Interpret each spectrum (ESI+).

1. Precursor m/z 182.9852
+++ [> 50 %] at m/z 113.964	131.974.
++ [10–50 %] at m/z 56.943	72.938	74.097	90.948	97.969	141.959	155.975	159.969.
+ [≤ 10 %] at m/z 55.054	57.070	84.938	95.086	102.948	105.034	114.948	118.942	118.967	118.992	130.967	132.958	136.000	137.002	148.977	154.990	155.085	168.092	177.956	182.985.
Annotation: Reads as inorganic or metal-containing ion. Retention 9.8 min.

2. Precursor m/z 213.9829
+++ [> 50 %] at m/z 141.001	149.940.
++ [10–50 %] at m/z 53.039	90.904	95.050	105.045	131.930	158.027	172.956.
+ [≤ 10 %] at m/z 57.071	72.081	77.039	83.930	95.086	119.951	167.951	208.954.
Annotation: Reads as inorganic or metal-containing ion. A better scan would help confirm this. Retention 9.8 min.

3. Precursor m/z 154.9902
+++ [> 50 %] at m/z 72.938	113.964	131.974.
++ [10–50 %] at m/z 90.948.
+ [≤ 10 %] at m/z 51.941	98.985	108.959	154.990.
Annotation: Reads as inorganic or metal-containing ion. Retention 9.8 min.

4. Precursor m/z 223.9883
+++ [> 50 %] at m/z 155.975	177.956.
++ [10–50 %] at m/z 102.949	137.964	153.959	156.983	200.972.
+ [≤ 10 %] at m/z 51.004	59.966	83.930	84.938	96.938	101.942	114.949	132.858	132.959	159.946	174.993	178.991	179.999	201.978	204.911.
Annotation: Reads as inorganic or metal-containing ion. Retention 9.8 min.

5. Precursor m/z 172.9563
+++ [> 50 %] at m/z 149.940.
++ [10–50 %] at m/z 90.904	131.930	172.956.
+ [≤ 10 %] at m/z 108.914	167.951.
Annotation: Reads as inorganic or metal-containing ion. Retention 9.8 min.

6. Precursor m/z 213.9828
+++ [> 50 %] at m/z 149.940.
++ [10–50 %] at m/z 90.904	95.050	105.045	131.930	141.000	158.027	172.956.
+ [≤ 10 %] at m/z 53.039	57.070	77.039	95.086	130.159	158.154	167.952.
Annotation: Reads as inorganic or metal-containing ion. A better scan would help confirm this. Retention 9.9 min.

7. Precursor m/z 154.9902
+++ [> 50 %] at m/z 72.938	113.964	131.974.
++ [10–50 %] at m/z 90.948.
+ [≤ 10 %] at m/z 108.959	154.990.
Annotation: Reads as inorganic or metal-containing ion. Retention 9.9 min.

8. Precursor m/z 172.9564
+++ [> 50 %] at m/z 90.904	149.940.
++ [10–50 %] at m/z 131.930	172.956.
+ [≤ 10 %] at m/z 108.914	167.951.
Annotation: Reads as inorganic or metal-containing ion. Retention 9.9 min.

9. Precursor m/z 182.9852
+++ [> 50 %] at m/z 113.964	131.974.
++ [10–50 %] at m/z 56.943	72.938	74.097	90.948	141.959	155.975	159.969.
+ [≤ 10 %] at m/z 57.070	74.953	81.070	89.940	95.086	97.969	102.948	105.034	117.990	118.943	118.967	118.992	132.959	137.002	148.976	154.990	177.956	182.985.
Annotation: Reads as inorganic or metal-containing ion. Retention 9.9 min.

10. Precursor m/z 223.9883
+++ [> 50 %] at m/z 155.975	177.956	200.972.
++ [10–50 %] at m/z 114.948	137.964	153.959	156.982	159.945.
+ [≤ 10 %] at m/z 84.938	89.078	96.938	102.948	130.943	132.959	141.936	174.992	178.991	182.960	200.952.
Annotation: Reads as inorganic or metal-containing ion. Retention 10.0 min.

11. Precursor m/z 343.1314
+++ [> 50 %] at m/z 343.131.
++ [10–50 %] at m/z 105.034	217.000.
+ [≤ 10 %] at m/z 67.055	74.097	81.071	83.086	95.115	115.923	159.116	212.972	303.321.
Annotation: Small ions: 83.086 C6H11+, 81.071 C6H9+, 74.097 C4H12N+. Formula: undetermined. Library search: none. Retention 10.0 min.

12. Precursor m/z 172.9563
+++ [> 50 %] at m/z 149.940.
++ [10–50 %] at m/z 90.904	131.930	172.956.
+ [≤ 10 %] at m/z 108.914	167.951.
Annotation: Reads as inorganic or metal-containing ion. Retention 10.0 min.

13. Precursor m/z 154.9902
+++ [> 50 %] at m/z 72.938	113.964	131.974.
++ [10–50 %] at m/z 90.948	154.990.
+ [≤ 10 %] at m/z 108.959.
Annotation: Reads as inorganic or metal-containing ion. Retention 10.1 min.

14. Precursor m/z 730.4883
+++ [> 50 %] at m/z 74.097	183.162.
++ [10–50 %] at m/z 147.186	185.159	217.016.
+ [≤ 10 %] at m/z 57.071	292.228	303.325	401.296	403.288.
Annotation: Ranked ion formulas (unconfirmed): C42H68NO9+ (60% of fragment height). Top candidate: [M+H]+ of C42H67NO9. Under C42H68NO9+: fragments: 292.228 C18H30NO2+, 74.097 C4H12N+. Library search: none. Retention 10.1 min.

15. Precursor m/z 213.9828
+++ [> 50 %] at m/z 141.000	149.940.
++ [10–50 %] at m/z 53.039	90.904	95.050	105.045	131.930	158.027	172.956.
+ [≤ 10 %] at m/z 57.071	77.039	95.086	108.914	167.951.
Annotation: Reads as inorganic or metal-containing ion. A better scan would help confirm this. Retention 10.1 min.

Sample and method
Source given for the study: environmental samples
Acquired on: Q Exactive
This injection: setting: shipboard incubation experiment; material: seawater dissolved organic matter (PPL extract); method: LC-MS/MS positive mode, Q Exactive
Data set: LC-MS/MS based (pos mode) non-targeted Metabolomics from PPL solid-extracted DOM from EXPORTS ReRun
